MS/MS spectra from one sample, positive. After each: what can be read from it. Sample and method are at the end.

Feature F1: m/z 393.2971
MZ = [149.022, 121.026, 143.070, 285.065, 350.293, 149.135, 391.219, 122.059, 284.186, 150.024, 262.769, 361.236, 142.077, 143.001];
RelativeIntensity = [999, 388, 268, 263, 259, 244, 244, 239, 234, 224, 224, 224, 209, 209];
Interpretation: Ion formula probably C22H42NaO4+. This scan alone may not settle the call. Much of the strong signal is not assigned to this ion. Eluted at 8.1 min.

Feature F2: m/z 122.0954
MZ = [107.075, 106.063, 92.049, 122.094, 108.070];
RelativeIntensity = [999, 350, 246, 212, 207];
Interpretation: Composition C8H12N+; not identified further. This scan alone may not settle the call. Much of the strong signal is not assigned to this ion. Eluted at 8.1 min.

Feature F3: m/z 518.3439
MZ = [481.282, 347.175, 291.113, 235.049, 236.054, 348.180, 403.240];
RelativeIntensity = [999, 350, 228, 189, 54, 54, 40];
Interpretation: Ion formula probably C30H49NO4P+. Much of the strong signal is not assigned to this ion. Eluted at 8.1 min.

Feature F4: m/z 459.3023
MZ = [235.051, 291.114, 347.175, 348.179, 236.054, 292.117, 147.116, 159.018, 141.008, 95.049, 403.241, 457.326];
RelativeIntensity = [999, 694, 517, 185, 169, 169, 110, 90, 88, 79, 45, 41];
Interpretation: Ion C28H44O3P+, likely [M+H]+ of C28H43O3P; structure open. Likely class: Benzene and substituted derivatives. (p = 0.89). Eluted at 8.1 min.
Peak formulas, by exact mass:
- 403.241 = C24H36O3P+ (loss of C4H8)
- 347.175 = C20H28O3P+
- 291.114 = C16H20O3P+
- 147.116 = C11H15+
Possible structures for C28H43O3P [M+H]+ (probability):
- bis(2,4-ditert-butylphenyl) hydrogen phosphite, CC(C)(C)c1ccc(OP(O)Oc2ccc(C(C)(C)C)cc2C(C)(C)C)c(C(C)(C)C)c1: 0.49
- bis(3,5-ditert-butylphenyl) hydrogen phosphite, CC(C)(C)c1cc(OP(O)Oc2cc(C(C)(C)C)cc(C(C)(C)C)c2)cc(C(C)(C)C)c1: 0.03
- bis(3,4-ditert-butylphenyl) hydrogen phosphite, CC(C)(C)c1ccc(OP(O)Oc2ccc(C(C)(C)C)c(C(C)(C)C)c2)cc1C(C)(C)C: 0.03
- none of these: 0.45

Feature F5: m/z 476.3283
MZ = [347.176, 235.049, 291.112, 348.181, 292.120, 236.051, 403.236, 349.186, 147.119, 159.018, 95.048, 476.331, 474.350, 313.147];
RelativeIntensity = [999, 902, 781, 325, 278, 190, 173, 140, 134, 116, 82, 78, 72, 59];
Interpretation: [M+NH4]+ of C28H43O3P; best candidate, uncertain: bis(2,4-ditert-butylphenyl) hydrogen phosphite, CC(C)(C)c1ccc(OP(O)Oc2ccc(C(C)(C)C)cc2C(C)(C)C)c(C(C)(C)C)c1. Likely class: Benzene and substituted derivatives. (p = 0.54). Eluted at 8.1 min.
Peak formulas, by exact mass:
- 476.331 = C28H47NO3P+ (precursor)
- 403.236 = C24H36O3P+ (loss of C4H11N)
- 347.176 = C20H28O3P+
- 291.112 = C16H20O3P+
- 235.049 = C12H12O3P+
Possible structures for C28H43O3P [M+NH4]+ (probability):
- bis(2,4-ditert-butylphenyl) hydrogen phosphite, CC(C)(C)c1ccc(OP(O)Oc2ccc(C(C)(C)C)cc2C(C)(C)C)c(C(C)(C)C)c1: 0.54
- none of these: 0.46

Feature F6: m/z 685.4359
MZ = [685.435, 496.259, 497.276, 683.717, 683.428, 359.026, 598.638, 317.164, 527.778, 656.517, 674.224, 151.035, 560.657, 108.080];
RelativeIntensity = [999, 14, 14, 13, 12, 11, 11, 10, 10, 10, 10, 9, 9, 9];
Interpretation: Ion formula probably C42H63NaO4P+. Another ion of the same compound would help confirm this. Eluted at 8.2 min.

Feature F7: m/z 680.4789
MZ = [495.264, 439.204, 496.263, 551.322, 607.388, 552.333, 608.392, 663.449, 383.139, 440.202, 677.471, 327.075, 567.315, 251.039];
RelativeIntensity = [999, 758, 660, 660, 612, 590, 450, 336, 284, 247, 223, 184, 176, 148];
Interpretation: Ion formula probably C42H67NO4P+. Likely class: Organic phosphoric acids and derivatives. (p = 0.85). Eluted at 8.2 min.
Peak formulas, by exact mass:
- 663.449 = C42H64O4P+ (loss of NH3)
- 607.388 = C38H56O4P+ (loss of C4H11N)
- 551.322 = C34H48O4P+
- 496.263 = C29H39NO4P+
- 495.264 = C30H40O4P+
- 440.202 = C25H31NO4P+
- 439.204 = C26H32O4P+
- 383.139 = C22H24O4P+
- 327.075 = C18H16O4P+

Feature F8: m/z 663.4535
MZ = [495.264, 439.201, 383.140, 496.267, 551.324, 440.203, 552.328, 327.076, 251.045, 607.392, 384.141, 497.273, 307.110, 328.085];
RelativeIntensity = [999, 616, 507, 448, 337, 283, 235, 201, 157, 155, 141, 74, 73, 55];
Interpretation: Likely Tris(2,4-di-tert-butylphenyl)phosphate, CC(C)(C)c1ccc(OP(=O)(Oc2ccc(C(C)(C)C)cc2C(C)(C)C)Oc2ccc(C(C)(C)C)cc2C(C)(C)C)c(C(C)(C)C)c1 (C42H63O4P, [M+H]+). Likely class: Organic phosphoric acids and derivatives. (p = 0.81). Eluted at 8.2 min.
Peak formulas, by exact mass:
- 607.392 = C38H56O4P+ (loss of C4H8)
- 551.324 = C34H48O4P+
- 495.264 = C30H40O4P+
- 439.201 = C26H32O4P+
- 383.140 = C22H24O4P+
- 251.045 = C12H12O4P+
Possible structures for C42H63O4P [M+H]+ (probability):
- Tris(2,4-di-tert-butylphenyl)phosphate, CC(C)(C)c1ccc(OP(=O)(Oc2ccc(C(C)(C)C)cc2C(C)(C)C)Oc2ccc(C(C)(C)C)cc2C(C)(C)C)c(C(C)(C)C)c1: 0.81
- none of these: 0.19

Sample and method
Acquired on: maXis
Sample: extract: methanol; dose: 10 µM; run type: standard
Study: NIH Pharmacologically Active Library
Accession: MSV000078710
